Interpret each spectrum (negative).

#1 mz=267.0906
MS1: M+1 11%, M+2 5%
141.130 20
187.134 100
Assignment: C10H19O6S-; most likely C10H20O6S as [M-H]-. No structure assigned. Estimated probability 0.74. RT 4.1 min. CE 30.

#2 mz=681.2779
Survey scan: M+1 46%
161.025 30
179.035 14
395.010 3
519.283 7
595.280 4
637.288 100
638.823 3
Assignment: C33H45O15-; most likely C33H46O15 as [M-H]-. No structure assigned. RT 4.1 min. CE 30.

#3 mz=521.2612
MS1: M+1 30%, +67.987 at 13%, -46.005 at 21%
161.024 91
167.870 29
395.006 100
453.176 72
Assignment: Composition C24H41O12-; not identified further. This scan alone may not settle the call. Much of the strong signal is not assigned to this ion. RT 4.2 min. CE 30.

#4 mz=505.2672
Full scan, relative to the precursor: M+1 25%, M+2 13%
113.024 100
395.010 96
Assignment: Best ion formula, uncertain: C24H41O11-. This scan alone may not settle the call. Estimated probability 0.83. RT 4.2 min. CE 30.

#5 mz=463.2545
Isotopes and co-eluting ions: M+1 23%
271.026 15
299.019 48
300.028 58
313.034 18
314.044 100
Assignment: Best ion formula, uncertain: C22H39O10-. This scan alone may not settle the call. Much of the strong signal is not assigned to this ion. RT 4.2 min. CE 30.

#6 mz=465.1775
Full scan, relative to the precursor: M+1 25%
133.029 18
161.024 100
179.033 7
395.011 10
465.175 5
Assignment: Fragments: 161.024 C9H5O3-, 133.029 C8H5O2-. C23H29O10-; most likely C23H30O10 as [M-H]-. No structure assigned. Class: Cinnamic acids and derivatives. Estimated probability 0.82. RT 4.2 min. CE 30.

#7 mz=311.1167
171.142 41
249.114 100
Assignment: Best ion formula, uncertain: C12H23O7S-. This scan alone may not settle the call. RT 4.2 min. CE 30.

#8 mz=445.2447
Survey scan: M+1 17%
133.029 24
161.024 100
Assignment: Best ion formula, uncertain: C22H37O9-. Another ion of the same compound would help confirm this. Estimated probability 0.63. RT 4.2 min. CE 30.

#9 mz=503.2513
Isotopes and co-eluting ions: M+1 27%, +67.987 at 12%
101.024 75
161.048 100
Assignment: Best ion formula, uncertain: C24H39O11-. This scan alone may not settle the call. Much of the strong signal is not assigned to this ion. RT 4.2 min. CE 30.

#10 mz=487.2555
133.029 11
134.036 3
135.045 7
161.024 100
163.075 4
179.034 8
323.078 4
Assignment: Best ion formula, uncertain: C24H39O10-. Estimated probability 0.60. The spectrum may be mixed. RT 4.2 min. CE 30.

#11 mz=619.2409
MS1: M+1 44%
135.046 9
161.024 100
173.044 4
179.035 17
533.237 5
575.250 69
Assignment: Best ion formula, uncertain: C31H39O13-. Estimated probability 0.60. RT 4.2 min. CE 30.

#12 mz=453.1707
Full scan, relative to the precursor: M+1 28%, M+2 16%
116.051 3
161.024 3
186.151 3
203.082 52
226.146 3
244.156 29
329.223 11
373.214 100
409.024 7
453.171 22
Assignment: C21H29N2O7S-; most likely C21H30N2O7S as [M-H]-. No structure assigned. Estimated probability 0.84. RT 4.3 min. CE 30.
Structure candidates for C21H30N2O7S [M-H]-, most likely first: 0.13 O=C(CCCCCCCCCOS(=O)(=O)O)NC(Cc1c[nH]c2ccccc12)C(=O)O (in silico); 0.05 CC(CCCCCCCC(=O)NC(Cc1c[nH]c2ccccc12)C(=O)O)OS(=O)(=O)O (in silico); 0.82 other

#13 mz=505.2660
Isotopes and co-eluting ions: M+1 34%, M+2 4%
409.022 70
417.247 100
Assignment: Best ion formula, uncertain: C24H41O11-. This scan alone may not settle the call. RT 4.3 min. CE 30.

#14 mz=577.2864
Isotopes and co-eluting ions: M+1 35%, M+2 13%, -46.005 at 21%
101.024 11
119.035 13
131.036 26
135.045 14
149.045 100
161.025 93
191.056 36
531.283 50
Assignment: Fragments with one fitting formula: 149.045 C5H9O5-, 101.024 C4H5O3-. RT 4.3 min. CE 30.

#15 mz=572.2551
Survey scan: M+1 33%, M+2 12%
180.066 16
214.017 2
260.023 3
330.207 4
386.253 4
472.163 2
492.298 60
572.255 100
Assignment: C27H42NO10S-; most likely C27H43NO10S as [M-H]-. No structure assigned. RT 4.4 min. CE 30.

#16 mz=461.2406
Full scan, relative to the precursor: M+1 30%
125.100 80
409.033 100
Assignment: Best ion formula, uncertain: C22H37O10-. This scan alone may not settle the call. Much of the strong signal is not assigned to this ion. RT 4.4 min. CE 30.

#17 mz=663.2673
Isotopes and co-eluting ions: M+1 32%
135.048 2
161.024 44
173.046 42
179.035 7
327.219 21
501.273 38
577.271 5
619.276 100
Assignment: Fragment formulas: 619.276 C32H43O12-, 173.046 C7H9O5-, 161.024 C9H5O3-. C33H43O14-; most likely C33H44O14 as [M-H]-. No structure assigned. Estimated probability 0.72. RT 4.4 min. CE 30.

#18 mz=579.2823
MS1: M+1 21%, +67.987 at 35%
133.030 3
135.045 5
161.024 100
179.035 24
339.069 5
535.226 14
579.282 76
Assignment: Tentatively CC(C)C1(O)CCC2(C)C(OC3OC(COC(=O)C=Cc4ccc(O)c(O)c4)C(O)C(O)C3O)CCC(C)(O)C2C1 or a related isomer (C30H44O11, [M-H]-). Estimated probability 0.51. RT 4.4 min. CE 30.
Structure candidates for C30H44O11 [M-H]-, most likely first: 0.32 CC(C)C1(O)CCC2(C)C(OC3OC(COC(=O)C=Cc4ccc(O)c(O)c4)C(O)C(O)C3O)CCC(C)(O)C2C1; 0.04 CC(C)C1CCC2(C)C(O)CCC(C)(O)C2C1OC1OC(COC(=O)C=Cc2ccc(O)c(O)c2)C(O)C(O)C1O (in silico); 0.64 other

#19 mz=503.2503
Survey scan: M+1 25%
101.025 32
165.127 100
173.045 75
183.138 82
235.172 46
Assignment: Best ion formula, uncertain: C24H39O11-. This scan alone may not settle the call. RT 4.4 min. CE 30.

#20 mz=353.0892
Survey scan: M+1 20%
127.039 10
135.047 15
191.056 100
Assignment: Likely Chlorogenic Acid, O=C(C=Cc1ccc(O)c(O)c1)OC1CC(O)(C(=O)O)CC(O)C1O or a close isomer (C16H18O9, [M-H]-). Estimated probability 0.75. RT 4.4 min. CE 30.
Structure candidates for C16H18O9 [M-H]-, most likely first: 0.16 Chlorogenic Acid, O=C(C=Cc1ccc(O)c(O)c1)OC1CC(O)(C(=O)O)CC(O)C1O; 0.84 other

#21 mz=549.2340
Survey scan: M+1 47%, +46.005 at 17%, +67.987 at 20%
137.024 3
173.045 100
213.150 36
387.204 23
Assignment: C28H37O11-; most likely C28H38O11 as [M-H]-. No structure assigned. Estimated probability 0.72. RT 4.4 min. CE 30.

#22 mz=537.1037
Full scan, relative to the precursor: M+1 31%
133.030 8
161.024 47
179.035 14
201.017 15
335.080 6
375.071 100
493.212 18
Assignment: Best ion formula, uncertain: C25H22NaO12-. Another ion of the same compound would help confirm this. Estimated probability 0.69. RT 4.5 min. CE 30.

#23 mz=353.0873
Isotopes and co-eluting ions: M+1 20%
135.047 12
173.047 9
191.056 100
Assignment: Likely Chlorogenic Acid, O=C(C=Cc1ccc(O)c(O)c1)OC1CC(O)(C(=O)O)CC(O)C1O (C16H18O9, [M-H]-). Estimated probability 0.88. RT 4.5 min. CE 30.
Structure candidates for C16H18O9 [M-H]-, most likely first: 0.88 Chlorogenic Acid, O=C(C=Cc1ccc(O)c(O)c1)OC1CC(O)(C(=O)O)CC(O)C1O; 0.12 other

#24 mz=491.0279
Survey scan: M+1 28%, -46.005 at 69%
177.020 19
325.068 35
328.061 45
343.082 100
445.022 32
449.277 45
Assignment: Composition C19H16NaO12S-; not identified further. Another ion of the same compound would help confirm this. RT 4.5 min. CE 30.

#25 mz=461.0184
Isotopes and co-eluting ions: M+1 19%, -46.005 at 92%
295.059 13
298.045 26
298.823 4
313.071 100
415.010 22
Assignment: Best ion formula, uncertain: C18H14NaO11S-. Another ion of the same compound would help confirm this. Estimated probability 0.89. RT 4.7 min. CE 30.

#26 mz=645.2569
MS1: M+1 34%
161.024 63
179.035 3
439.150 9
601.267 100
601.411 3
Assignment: Best ion formula, uncertain: C33H41O13-. RT 4.7 min. CE 30.

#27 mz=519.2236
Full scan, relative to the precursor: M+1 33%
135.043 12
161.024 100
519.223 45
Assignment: Best ion formula, uncertain: C27H35O10-. Estimated probability 0.73. RT 4.7 min. CE 30.

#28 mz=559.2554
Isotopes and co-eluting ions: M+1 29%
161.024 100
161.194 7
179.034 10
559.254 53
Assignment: Best ion formula, uncertain: C30H39O10-. Estimated probability 0.59. RT 4.7 min. CE 30.

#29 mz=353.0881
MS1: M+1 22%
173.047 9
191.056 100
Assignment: Likely Chlorogenic Acid, O=C(C=Cc1ccc(O)c(O)c1)OC1CC(O)(C(=O)O)CC(O)C1O or a close isomer (C16H18O9, [M-H]-). Estimated probability 0.81. RT 4.7 min. CE 30.
Structure candidates for C16H18O9 [M-H]-, most likely first: 0.22 Chlorogenic Acid, O=C(C=Cc1ccc(O)c(O)c1)OC1CC(O)(C(=O)O)CC(O)C1O; 0.10 1-Caffeoylquinic acid, O=C(C=Cc1ccc(O)c(O)c1)OC1(C(=O)O)CC(O)C(O)C(O)C1; 0.09 Cryptochlorogenic acid, O=C(C=Cc1ccc(O)c(O)c1)OC1C(O)CC(O)(C(=O)O)CC1O; 0.59 other

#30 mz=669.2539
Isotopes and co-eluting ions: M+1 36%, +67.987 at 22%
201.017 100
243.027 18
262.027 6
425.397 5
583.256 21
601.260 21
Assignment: Best ion formula, uncertain: C33H42NaO13-. Another ion of the same compound would help confirm this. Estimated probability 0.79. RT 4.7 min. CE 30.

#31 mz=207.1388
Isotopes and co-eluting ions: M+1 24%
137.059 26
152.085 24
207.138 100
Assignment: Best ion formula, uncertain: C13H19O2-. This scan alone may not settle the call. RT 4.7 min. CE 30.

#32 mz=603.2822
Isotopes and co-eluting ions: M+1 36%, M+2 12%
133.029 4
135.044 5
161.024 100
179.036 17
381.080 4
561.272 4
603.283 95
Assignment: Fragment formulas: 179.036 C9H7O4-, 161.024 C9H5O3-, 135.044 C8H7O2-, 133.029 C8H5O2-. Best ion formula, uncertain: C32H43O11-. Estimated probability 0.68. RT 4.8 min. CE 30.

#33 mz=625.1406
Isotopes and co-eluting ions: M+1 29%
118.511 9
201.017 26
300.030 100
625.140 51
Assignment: Composition C27H29O17-; not identified further. This scan alone may not settle the call. RT 4.8 min. CE 30.

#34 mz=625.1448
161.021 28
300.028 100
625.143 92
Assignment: Tentatively Quercetin 3-O-sophoroside, O=c1c(OC2OC(CO)C(O)C(O)C2OC2OC(CO)C(O)C(O)C2O)c(-c2ccc(O)c(O)c2)oc2cc(O)cc(O)c12 or a related isomer (C27H30O17, [M-H]-). This scan alone may not settle the call. Estimated probability 0.68. RT 4.8 min. CE 30.
Structure candidates for C27H30O17 [M-H]-, most likely first: 0.13 Quercetin 3-O-sophoroside, O=c1c(OC2OC(CO)C(O)C(O)C2OC2OC(CO)C(O)C(O)C2O)c(-c2ccc(O)c(O)c2)oc2cc(O)cc(O)c12; 0.87 other

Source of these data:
Species: Ipomoea batatas
Instrument: Shimadzu LCMS-9030
Study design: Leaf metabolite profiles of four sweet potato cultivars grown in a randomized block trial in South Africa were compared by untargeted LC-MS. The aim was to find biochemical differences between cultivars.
Material: leaves
Strain: Bellevue
Method: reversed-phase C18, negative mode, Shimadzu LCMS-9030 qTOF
Extract: 80% methanol
Sample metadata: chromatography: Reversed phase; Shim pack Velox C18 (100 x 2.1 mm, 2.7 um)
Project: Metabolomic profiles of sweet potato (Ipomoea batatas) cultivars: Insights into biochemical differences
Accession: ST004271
